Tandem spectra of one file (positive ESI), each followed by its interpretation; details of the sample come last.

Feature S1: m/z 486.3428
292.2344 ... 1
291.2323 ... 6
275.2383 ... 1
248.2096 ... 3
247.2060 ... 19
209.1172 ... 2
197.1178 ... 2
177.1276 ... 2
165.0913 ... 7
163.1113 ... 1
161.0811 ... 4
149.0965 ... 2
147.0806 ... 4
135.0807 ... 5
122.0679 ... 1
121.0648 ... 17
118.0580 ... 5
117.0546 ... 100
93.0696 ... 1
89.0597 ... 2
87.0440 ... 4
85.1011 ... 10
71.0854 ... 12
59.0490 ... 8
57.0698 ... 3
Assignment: Tentatively CCCCCCCCCc1ccc(OCCOCCOCCOCCOCC(=O)OC)cc1 or a related isomer (C26H44O7, [M+NH4]+). Retention time: 1218 s.
Peak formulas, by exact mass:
59.0490 C3H7O+
71.0854 C5H11+
85.1011 C6H13+
117.0546 C5H9O3+
121.0648 C8H9O+
135.0807 C9H11O+
147.0806 C10H11O+
165.0913 C10H13O2+
247.2060 C17H27O+
291.2323 C19H31O2+
Chance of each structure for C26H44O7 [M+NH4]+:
27% CCCCCCCCCc1ccc(OCCOCCOCCOCCOCC(=O)OC)cc1
73% other

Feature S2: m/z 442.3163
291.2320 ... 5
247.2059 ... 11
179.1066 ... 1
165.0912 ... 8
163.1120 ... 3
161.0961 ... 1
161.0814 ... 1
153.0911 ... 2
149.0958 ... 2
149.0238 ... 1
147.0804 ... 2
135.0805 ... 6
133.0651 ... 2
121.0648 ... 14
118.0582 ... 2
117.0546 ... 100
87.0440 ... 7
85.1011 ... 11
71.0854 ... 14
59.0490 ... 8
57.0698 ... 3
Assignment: Tentatively CCCCCCCCCc1ccc(OCCOCCOCCOCC(=O)OC)cc1 or a related isomer (C24H40O6, [M+NH4]+). Retention time: 1221 s.
Peak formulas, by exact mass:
59.0490 C3H7O+
71.0854 C5H11+
85.1011 C6H13+
87.0440 C4H7O2+
117.0546 C5H9O3+
121.0648 C8H9O+
135.0805 C9H11O+
165.0912 C10H13O2+
247.2059 C17H27O+
291.2320 C19H31O2+
Chance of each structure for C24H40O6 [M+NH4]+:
43% CCCCCCCCCc1ccc(OCCOCCOCCOCC(=O)OC)cc1
4% CCCCCCC(C)(C)c1ccc(OCCOCCOCCOCC(=O)OC)cc1 (in silico)
53% other

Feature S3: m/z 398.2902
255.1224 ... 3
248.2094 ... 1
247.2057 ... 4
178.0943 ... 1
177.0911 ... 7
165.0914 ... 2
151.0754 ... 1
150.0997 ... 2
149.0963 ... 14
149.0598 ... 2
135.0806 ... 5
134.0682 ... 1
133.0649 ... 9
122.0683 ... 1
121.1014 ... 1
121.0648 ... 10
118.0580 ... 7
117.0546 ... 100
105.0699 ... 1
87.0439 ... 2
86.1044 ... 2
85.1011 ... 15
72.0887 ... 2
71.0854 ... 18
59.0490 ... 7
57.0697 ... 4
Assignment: Tentatively methyl 2-[2-[2-(4-nonylphenoxy)ethoxy]ethoxy]acetate, CCCCCCCCCc1ccc(OCCOCCOCC(=O)OC)cc1 or a related isomer (C22H36O5, [M+NH4]+). Retention time: 1226 s.
Peak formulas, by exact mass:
57.0697 C4H9+
59.0490 C3H7O+
71.0854 C5H11+
85.1011 C6H13+
117.0546 C5H9O3+
121.0648 C8H9O+
133.0649 C9H9O+
135.0806 C9H11O+
149.0963 C10H13O+
177.0911 C11H13O2+
247.2057 C17H27O+

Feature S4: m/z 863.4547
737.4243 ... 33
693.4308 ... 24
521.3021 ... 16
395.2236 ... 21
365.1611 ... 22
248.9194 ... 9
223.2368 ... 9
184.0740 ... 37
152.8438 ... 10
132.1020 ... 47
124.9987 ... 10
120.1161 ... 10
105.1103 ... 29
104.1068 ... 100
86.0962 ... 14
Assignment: By mass alone: 132.1020 C6H14NO2+, 104.1068 C5H14NO+, 86.0962 C5H12N+. Retention time: 1231 s.

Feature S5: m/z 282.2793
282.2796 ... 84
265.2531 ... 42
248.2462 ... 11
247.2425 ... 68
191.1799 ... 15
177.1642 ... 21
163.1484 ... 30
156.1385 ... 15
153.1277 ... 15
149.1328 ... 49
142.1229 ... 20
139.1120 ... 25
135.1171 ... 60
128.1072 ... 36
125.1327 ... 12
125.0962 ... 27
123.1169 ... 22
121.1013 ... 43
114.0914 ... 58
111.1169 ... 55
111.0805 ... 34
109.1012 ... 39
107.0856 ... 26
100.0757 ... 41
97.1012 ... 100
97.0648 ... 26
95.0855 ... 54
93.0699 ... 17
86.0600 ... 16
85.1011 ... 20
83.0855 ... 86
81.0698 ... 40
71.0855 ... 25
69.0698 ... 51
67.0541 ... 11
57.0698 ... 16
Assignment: Tentatively the lipid FA 18:1 amide (C18H35NO, [M+H]+). Retention time: 1239 s.
Peak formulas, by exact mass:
57.0698 C4H9+
67.0541 C5H7+
69.0698 C5H9+
71.0855 C5H11+
81.0698 C6H9+
83.0855 C6H11+
85.1011 C6H13+
86.0600 C4H8NO+
93.0699 C7H9+
95.0855 C7H11+
97.0648 C6H9O+
97.1012 C7H13+
100.0757 C5H10NO+
107.0856 C8H11+
109.1012 C8H13+
111.0805 C7H11O+
111.1169 C8H15+
114.0914 C6H12NO+
121.1013 C9H13+
123.1169 C9H15+
125.0962 C8H13O+
125.1327 C9H17+
128.1072 C7H14NO+
135.1171 C10H15+
139.1120 C9H15O+
142.1229 C8H16NO+
149.1328 C11H17+
153.1277 C10H17O+
156.1385 C9H18NO+
247.2425 C18H31+
265.2531 C18H33O+
282.2796 C18H36NO+ (precursor)

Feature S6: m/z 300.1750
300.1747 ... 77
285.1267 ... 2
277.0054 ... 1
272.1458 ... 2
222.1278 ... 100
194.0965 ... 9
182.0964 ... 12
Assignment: Ion C22H22N+, likely [M+H]+ of C22H21N; structure open. Retention time: 1242 s.
Peak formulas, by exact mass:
182.0964 C13H12N+
194.0965 C14H12N+
222.1278 C16H16N+
300.1747 C22H22N+ (precursor)

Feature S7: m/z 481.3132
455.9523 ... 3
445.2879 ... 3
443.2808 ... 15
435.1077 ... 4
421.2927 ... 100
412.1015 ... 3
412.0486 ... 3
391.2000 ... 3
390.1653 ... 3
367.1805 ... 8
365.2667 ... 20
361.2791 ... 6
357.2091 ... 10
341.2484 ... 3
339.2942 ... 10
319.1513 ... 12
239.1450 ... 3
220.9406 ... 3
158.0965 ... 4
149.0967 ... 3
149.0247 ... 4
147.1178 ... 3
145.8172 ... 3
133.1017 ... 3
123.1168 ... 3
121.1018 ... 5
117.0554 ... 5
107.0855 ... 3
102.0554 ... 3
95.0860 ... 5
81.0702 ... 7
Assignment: Tentatively CCCCCCCCCCCCCCCC(CC(=O)OC(CO)COC(C)=O)OC(C)=O or a related isomer (C25H46O7, [M+Na]+). A better scan would help confirm this. Retention time: 1250 s.
Peak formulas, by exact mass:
81.0702 C6H9+
95.0860 C7H11+
117.0554 C5H9O3+
121.1018 C9H13+
365.2667 C20H38NaO4+
421.2927 C23H42NaO5+
Chance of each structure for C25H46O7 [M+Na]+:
15% CCCCCCCCCCCCCCCC(CC(=O)OC(CO)COC(C)=O)OC(C)=O
85% other

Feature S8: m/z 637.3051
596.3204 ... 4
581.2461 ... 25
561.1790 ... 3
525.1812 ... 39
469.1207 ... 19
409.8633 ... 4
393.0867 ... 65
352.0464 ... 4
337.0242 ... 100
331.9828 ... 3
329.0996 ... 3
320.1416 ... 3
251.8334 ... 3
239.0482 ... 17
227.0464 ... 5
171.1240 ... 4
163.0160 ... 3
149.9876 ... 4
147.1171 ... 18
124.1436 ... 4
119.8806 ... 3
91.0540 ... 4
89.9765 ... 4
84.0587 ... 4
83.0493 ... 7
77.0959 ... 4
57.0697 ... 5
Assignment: [M+H]+ of C33H50O8P2; best candidate, uncertain: CC(C)(C)c1ccc(OP2(=O)OCC3(CO2)COP(=O)(Oc2ccc(C(C)(C)C)cc2C(C)(C)C)OC3)c(C(C)(C)C)c1. Retention time: 1254 s.
Peak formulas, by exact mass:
57.0697 C4H9+
83.0493 C5H7O+
147.1171 C11H15+
227.0464 C10H12O4P+
337.0242 C11H15O8P2+
393.0867 C15H23O8P2+
525.1812 C25H35O8P2+
Chance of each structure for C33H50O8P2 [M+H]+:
63% CC(C)(C)c1ccc(OP2(=O)OCC3(CO2)COP(=O)(Oc2ccc(C(C)(C)C)cc2C(C)(C)C)OC3)c(C(C)(C)C)c1
37% other

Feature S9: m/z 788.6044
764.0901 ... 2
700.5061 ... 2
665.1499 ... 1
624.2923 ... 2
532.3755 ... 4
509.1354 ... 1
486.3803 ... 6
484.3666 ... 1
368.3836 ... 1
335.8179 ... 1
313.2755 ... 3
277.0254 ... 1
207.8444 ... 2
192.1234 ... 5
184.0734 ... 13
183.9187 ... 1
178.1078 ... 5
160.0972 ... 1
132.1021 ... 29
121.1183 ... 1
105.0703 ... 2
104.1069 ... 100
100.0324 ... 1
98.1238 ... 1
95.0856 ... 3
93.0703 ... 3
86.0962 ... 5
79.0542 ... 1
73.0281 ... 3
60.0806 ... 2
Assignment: By mass alone: 132.1021 C6H14NO2+, 104.1069 C5H14NO+, 86.0962 C5H12N+. Retention time: 1259 s.

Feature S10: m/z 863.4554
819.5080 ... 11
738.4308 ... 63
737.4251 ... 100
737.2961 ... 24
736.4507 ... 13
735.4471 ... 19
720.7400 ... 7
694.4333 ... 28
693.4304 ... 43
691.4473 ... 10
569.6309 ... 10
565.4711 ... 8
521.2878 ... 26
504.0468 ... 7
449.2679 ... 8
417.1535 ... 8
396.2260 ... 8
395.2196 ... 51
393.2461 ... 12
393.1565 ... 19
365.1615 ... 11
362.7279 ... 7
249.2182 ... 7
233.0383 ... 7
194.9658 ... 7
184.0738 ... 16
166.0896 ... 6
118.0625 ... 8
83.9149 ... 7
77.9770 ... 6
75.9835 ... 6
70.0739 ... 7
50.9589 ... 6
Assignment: Ion C47H68NaO13+, likely [M+Na]+ of C47H68O13; structure open. This ion alone may not settle the call. Retention time: 1262 s.
Peak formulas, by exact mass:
184.0738 C9H12O4+•
249.2182 C15H30NaO+
395.2196 C23H32NaO4+
417.1535 C22H25O8+
449.2679 C29H37O4+
735.4471 C44H63O9+
736.4507 C42H65NaO9+•
738.4308 C41H63NaO10+•

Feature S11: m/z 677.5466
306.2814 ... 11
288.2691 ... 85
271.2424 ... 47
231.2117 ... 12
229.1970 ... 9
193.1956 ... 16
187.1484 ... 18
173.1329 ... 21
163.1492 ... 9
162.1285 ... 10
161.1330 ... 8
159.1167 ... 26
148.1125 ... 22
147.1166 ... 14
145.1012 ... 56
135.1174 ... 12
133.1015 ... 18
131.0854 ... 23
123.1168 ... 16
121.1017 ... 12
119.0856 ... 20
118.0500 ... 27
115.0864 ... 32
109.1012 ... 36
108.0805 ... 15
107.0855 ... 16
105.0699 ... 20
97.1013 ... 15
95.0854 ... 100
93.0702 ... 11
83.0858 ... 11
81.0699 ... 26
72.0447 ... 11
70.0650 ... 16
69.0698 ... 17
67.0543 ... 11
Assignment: By mass alone: 173.1329 C13H17+, 161.1330 C12H17+, 159.1167 C12H15+, 148.1125 C10H14N+, 147.1166 C11H15+, 145.1012 C11H13+, 133.1015 C10H13+, 131.0854 C10H11+, 123.1168 C9H15+, 121.1017 C9H13+, 119.0856 C9H11+, 118.0500 C4H8NO3+, 115.0864 C5H11N2O+, 109.1012 C8H13+, 108.0805 C7H10N+, 107.0855 C8H11+, 105.0699 C8H9+, 97.1013 C7H13+, 95.0854 C7H11+, 93.0702 C7H9+, 83.0858 C6H11+, 81.0699 C6H9+, 72.0447 C3H6NO+, 70.0650 C4H8N+, 69.0698 C5H9+, 67.0543 C5H7+. Tentative formulas, best first: C40H73N2O6+ (score 0.50, explains 100%). Retention time: 1263 s.

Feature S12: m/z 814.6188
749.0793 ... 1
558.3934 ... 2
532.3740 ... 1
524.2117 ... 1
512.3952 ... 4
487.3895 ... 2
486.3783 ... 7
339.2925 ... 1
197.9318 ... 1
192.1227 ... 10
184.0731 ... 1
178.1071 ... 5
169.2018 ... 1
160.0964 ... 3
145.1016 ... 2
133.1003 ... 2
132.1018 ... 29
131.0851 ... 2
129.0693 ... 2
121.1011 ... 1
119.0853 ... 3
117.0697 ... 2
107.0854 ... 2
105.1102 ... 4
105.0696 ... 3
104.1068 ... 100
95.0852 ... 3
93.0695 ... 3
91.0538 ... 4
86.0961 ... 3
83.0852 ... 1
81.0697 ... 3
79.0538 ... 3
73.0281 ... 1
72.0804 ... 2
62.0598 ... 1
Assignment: By mass alone: 132.1018 C6H14NO2+, 104.1068 C5H14NO+. Retention time: 1266 s.

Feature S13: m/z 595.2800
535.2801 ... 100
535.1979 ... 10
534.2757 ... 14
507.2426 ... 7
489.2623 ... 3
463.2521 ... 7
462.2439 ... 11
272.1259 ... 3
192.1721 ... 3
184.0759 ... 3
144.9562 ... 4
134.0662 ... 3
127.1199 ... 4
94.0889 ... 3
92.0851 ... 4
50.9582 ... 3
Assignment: Tentative formulas, best first: C36H39N2O6+ (score 0.35, explains 70%). Retention time: 1269 s.

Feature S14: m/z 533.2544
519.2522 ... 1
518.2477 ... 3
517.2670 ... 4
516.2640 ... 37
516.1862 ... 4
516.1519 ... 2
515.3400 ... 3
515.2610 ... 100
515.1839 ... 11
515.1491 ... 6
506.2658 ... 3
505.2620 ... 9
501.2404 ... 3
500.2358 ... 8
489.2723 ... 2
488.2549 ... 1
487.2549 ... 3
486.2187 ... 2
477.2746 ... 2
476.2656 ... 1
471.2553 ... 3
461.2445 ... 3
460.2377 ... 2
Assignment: Tentative composition C33H33N4O3+. A better scan would help confirm this. Some main peaks are unassigned, so the spectrum may be mixed. Retention time: 1278 s.

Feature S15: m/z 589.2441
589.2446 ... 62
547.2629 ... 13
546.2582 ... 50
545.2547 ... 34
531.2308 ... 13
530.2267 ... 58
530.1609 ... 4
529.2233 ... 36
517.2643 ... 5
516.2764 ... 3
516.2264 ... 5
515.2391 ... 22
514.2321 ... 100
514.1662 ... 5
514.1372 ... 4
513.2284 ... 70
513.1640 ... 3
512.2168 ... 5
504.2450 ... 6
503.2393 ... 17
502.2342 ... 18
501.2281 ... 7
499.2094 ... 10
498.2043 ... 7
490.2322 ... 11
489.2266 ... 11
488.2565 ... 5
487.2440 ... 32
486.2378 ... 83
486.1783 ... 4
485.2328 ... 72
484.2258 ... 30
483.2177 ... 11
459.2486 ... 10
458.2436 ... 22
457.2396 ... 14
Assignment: Tentative composition C35H33N4O5+. Retention time: 1278 s.

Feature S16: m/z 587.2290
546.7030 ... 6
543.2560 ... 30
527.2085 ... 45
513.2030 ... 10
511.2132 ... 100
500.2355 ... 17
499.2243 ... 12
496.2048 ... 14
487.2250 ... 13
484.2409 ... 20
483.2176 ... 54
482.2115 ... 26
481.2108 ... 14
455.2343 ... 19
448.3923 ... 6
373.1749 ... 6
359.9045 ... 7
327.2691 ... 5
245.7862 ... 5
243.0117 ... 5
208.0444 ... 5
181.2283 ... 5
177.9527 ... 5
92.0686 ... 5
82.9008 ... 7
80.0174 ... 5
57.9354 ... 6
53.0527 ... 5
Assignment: Tentative composition C35H31N4O5+. A better scan would help confirm this. Retention time: 1280 s.
Peak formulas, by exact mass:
482.2115 C34H28NO2+
511.2132 C33H27N4O2+
527.2085 C33H27N4O3+
Chance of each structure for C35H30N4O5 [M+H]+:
27% C=CC1=C(C)c2cc3[nH]c(c(C=CC(=O)O)c3C)c3c4nc(cc5[nH]c(cc1n2)c(C)c5C=C)C(C)=C4C(=O)C3C(=O)OC
73% other

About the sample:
Source given for the study: environmental samples
Acquired on: Q Exactive
Preparation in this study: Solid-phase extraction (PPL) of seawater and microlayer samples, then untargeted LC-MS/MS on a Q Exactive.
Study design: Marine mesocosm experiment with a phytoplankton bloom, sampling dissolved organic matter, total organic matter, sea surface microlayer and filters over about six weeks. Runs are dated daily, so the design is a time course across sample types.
Extract: solid-phase extraction (PPL)
Setting: seaspray mesocosm
Material: total organic matter
Project: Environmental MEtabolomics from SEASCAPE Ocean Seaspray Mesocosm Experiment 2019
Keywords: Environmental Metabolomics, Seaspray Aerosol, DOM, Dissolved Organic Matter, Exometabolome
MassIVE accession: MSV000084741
